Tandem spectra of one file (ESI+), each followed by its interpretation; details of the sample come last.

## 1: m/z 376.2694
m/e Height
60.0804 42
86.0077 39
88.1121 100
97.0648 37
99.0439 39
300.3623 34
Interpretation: Best ion formula, uncertain: C19H38NO6+. This scan alone may not settle the call. (p = 0.71) The spectrum may be mixed. Retention time: 1068 s. CE 30.
Fragment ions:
- 60.0804 = C3H10N+
- 88.1121 = C5H14N+
- 97.0648 = C6H9O+
- 99.0439 = C5H7O2+

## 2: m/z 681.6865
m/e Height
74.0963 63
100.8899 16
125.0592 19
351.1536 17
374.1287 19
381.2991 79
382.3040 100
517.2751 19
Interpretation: By mass alone: 125.0592 C7H9O2+, 74.0963 C4H12N+. The spectrum may be mixed. Retention time: 1069 s. CE 30.

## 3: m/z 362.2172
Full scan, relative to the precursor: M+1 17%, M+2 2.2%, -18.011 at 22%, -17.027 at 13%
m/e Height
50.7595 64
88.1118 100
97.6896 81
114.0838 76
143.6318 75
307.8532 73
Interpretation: Best ion formula, uncertain: C17H32NO7+. This scan alone may not settle the call. Much of the strong signal is not assigned to this ion. Retention time: 1069 s. CE 30.

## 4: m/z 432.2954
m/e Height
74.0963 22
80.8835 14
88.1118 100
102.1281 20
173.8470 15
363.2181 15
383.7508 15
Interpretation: Best ion formula, uncertain: C22H42NO7+. (p = 0.68) The spectrum may be mixed. Retention time: 1069 s. CE 30.
Chance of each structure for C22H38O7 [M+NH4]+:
- Ascorbyl palmitate, CCCCCCCCCCCCCCCC(=O)OCC(O)C1OC(=O)C(O)=C1O, p=0.30
- something else, p=0.70
Fragment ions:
- 74.0963 = C4H12N+
- 88.1118 = C5H14N+
- 102.1281 = C6H16N+

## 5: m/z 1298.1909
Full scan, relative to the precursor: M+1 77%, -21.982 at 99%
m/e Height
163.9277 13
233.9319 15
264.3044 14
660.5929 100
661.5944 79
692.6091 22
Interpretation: Composition C80H158N2NaO8+; not identified further. Another ion of the same compound would help confirm this. Much of the strong signal is not assigned to this ion. Retention time: 1070 s. CE 30.

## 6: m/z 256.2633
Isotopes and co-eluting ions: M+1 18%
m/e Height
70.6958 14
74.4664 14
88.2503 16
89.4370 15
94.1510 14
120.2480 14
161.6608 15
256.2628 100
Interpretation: Best ion formula, uncertain: C16H34NO+. Possibly formed in the source. Retention time: 1070 s. CE 30.

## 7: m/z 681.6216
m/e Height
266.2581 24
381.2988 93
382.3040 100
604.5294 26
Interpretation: Best ion formula, uncertain: C42H82NO5+. The selected precursor is its M+1 isotope peak. The spectrum may be mixed. Retention time: 1070 s. CE 30.

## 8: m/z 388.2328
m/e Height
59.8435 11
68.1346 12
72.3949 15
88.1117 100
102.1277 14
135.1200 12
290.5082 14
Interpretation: Best ion formula, uncertain: C19H34NO7+. Another ion of the same compound would help confirm this. (p = 0.59) The spectrum may be mixed. Retention time: 1070 s. CE 30.
Fragment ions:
- 88.1117 = C5H14N+
- 102.1277 = C6H16N+

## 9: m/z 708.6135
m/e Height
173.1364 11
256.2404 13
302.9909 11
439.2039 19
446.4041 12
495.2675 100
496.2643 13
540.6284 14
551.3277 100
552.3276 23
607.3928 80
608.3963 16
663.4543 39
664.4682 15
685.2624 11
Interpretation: Best ion formula, uncertain: C43H82NO6+. The call may need more than this one scan. Much of the strong signal is not assigned to this ion. The spectrum may be mixed. Retention time: 1071 s. CE 30.

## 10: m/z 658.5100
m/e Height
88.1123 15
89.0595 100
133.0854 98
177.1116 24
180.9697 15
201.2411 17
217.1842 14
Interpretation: C33H72NO11+; most likely C33H68O11 as [M+NH4]+. No structure assigned. (p = 0.76) The spectrum may be mixed. Retention time: 1071 s. CE 30.
Chance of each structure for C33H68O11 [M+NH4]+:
- C13-Alcohol-10-ethoxylate, CCCCCCCCCCCCCOCCOCCOCCOCCOCCOCCOCCOCCOCCOCCO, p=0.22
- CCCCCCCCCCCC(C)OCCOCCOCCOCCOCCOCCOCCOCCOCCOCCO, p=0.20
- CC(C)CCCCCCCCCCOCCOCCOCCOCCOCCOCCOCCOCCOCCOCCO, p=0.05
- something else, p=0.53
Fragment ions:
- 89.0595 = C4H9O2+
- 133.0854 = C6H13O3+
- 177.1116 = C8H17O4+

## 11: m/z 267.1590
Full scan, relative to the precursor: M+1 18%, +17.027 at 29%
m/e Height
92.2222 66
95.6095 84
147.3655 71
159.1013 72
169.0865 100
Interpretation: Composition C15H23O4+; not identified further. This scan alone may not settle the call. Much of the strong signal is not assigned to this ion. Retention time: 1071 s. CE 30.

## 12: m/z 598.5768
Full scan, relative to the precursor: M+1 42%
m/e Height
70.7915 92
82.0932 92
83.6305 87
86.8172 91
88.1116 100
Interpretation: Best ion formula, uncertain: C37H76NO4+. This scan alone may not settle the call. Much of the strong signal is not assigned to this ion. Retention time: 1072 s. CE 30.

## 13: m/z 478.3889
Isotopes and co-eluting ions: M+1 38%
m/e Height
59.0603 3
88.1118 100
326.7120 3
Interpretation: Best ion formula, uncertain: C29H52NO4+. (p = 0.89). Retention time: 1072 s. CE 30.
Fragment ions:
- 88.1118 = C5H14N+

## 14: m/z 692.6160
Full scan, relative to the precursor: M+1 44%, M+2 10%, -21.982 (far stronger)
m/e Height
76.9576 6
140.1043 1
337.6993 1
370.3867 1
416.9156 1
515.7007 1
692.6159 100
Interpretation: Composition C41H83NNaO5+; not identified further. Another ion of the same compound would help confirm this. Retention time: 1072 s. CE 30.

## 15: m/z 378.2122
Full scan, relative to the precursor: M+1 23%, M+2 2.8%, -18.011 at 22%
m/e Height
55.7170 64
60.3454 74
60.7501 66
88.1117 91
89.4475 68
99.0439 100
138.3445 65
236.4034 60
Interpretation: Best ion formula, uncertain: C17H32NO8+. This scan alone may not settle the call. Much of the strong signal is not assigned to this ion. Retention time: 1072 s. CE 30.

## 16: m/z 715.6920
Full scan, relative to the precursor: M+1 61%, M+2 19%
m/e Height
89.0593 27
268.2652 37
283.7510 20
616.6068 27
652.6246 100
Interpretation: Best ion formula, uncertain: C43H91N2O5+. This scan alone may not settle the call. Retention time: 1073 s. CE 30.

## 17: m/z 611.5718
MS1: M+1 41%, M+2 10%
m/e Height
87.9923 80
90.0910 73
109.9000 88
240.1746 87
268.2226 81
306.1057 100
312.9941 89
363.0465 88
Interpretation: Composition C37H75N2O4+; not identified further. Another ion of the same compound would help confirm this. Much of the strong signal is not assigned to this ion. Retention time: 1073 s. CE 30.

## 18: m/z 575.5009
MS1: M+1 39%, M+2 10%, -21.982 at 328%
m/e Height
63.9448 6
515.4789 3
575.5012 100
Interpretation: Composition C35H68NaO4+; not identified further. Another ion of the same compound would help confirm this. Retention time: 1073 s. CE 30.

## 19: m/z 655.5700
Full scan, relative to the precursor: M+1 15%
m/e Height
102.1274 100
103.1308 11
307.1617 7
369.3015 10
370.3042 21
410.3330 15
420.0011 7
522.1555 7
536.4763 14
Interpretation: Best ion formula, uncertain: C39H76NO6+. The selected precursor is its M+1 isotope peak. (p = 0.71). Retention time: 1073 s. CE 30.

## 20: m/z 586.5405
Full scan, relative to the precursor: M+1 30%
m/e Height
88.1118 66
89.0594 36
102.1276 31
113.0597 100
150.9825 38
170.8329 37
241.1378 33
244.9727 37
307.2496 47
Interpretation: Best ion formula, uncertain: C35H72NO5+. (p = 0.85). Retention time: 1073 s. CE 30.
Fragment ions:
- 113.0597 = C6H9O2+
- 307.2496 = C19H33NO2+•

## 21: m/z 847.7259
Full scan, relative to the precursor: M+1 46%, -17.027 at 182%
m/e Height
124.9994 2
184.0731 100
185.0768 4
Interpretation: Best ion formula, uncertain: C48H100N2O7P+. (p = 0.82). Retention time: 1074 s. CE 30.
Fragment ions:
- 184.0731 = C5H15NO4P+

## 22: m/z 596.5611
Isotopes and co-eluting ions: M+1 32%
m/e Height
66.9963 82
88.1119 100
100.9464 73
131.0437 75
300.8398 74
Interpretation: Best ion formula, uncertain: C37H74NO4+. Much of the strong signal is not assigned to this ion. Retention time: 1074 s. CE 30.

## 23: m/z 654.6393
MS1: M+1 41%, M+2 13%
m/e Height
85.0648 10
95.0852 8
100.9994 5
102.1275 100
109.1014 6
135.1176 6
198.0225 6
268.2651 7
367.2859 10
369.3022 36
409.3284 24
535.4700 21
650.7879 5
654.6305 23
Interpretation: Best ion formula, uncertain: C41H84NO4+. This scan alone may not settle the call. (p = 0.86). Retention time: 1074 s. CE 30.
Fragment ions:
- 85.0648 = C5H9O+
- 95.0852 = C7H11+
- 109.1014 = C8H13+
- 654.6305 = C41H84NO4+ precursor

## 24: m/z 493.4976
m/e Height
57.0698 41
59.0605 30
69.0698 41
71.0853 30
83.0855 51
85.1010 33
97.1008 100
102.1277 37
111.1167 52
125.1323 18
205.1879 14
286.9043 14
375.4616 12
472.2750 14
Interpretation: By mass alone: 125.1323 C9H17+, 111.1167 C8H15+, 102.1277 C6H16N+, 97.1008 C7H13+, 85.1010 C6H13+, 83.0855 C6H11+, 71.0853 C5H11+, 69.0698 C5H9+, 59.0605 C2H7N2+, 57.0698 C4H9+. The spectrum may be mixed. Retention time: 1074 s. CE 30.

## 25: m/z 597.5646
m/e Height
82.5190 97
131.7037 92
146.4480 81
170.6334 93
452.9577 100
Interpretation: Best ion formula, uncertain: C37H74NO4+. The selected precursor is its M+1 isotope peak. Retention time: 1074 s. CE 30.

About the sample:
Organism: Caenorhabditis elegans
MS platform: Thermo Orbitrap ID-X Tribrid
Method: positive mode lipidomics, C18
Medium: NGM plates with OP50, 51 mM NaCl
Time: day 1 adult
Genotype: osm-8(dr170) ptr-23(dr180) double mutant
Material: whole worms (day 1 adults)
Sample metadata: sample source: C.Elegans tissue
Data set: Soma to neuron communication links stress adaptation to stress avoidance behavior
